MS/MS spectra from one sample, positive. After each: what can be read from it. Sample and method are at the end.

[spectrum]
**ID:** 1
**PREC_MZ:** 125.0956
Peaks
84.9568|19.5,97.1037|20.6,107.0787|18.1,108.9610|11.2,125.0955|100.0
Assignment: Best ion formula, uncertain: C8H13O+. A better scan would help confirm this. RT = 3.2 min

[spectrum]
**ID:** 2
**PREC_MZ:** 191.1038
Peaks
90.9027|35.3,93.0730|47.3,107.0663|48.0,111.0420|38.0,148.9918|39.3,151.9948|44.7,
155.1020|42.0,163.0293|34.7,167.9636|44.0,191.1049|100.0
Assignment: The ion is C10H16NaO2+. Another ion of the same compound would help confirm this. Much of the strong signal is not assigned to this ion. RT = 0.9 min

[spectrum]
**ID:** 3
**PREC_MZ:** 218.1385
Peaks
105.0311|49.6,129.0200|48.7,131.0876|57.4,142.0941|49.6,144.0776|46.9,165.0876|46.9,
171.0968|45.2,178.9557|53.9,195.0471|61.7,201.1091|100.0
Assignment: Best ion formula, uncertain: C10H20NO4+. Much of the strong signal is not assigned to this ion. RT = 2.3 min

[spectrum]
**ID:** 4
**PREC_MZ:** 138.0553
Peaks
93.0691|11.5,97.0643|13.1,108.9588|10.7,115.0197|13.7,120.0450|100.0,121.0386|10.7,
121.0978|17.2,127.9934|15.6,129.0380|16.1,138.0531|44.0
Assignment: Best ion formula, uncertain: C7H8NO2+. RT = 2.3 min

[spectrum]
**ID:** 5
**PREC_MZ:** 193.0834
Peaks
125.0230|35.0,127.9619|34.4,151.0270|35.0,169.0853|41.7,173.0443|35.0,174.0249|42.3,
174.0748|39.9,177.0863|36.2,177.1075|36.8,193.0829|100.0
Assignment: Best ion formula, uncertain: C9H14NaO3+. Another ion of the same compound would help confirm this. Much of the strong signal is not assigned to this ion. RT = 2.6 min

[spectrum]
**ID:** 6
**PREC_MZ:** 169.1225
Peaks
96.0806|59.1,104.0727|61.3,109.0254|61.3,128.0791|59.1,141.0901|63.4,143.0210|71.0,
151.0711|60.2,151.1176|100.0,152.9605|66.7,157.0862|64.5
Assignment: The ion is C10H17O2+. A better scan would help confirm this. Much of the strong signal is not assigned to this ion. RT = 0.9 min

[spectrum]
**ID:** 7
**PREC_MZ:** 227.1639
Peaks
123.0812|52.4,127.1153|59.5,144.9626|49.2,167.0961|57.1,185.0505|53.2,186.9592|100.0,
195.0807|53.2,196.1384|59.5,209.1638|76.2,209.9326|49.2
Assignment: Best ion formula, uncertain: C13H23O3+. A better scan would help confirm this. Much of the strong signal is not assigned to this ion. RT = 3.0 min

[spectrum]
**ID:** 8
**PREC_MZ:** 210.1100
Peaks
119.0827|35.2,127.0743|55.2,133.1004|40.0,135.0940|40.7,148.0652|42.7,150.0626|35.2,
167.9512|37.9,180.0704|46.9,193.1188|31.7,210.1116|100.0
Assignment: Best ion formula, uncertain: C9H17NNaO3+. Another ion of the same compound would help confirm this. RT = 2.7 min

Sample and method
Sample origin: Homo sapiens
Mass spectrometer: maXis
Extract: ethanol-water (1:1)
Time: 4 months after first collection (Time2)
Method: maXis Impact, ESI positive
Material: phone surface swab
Title: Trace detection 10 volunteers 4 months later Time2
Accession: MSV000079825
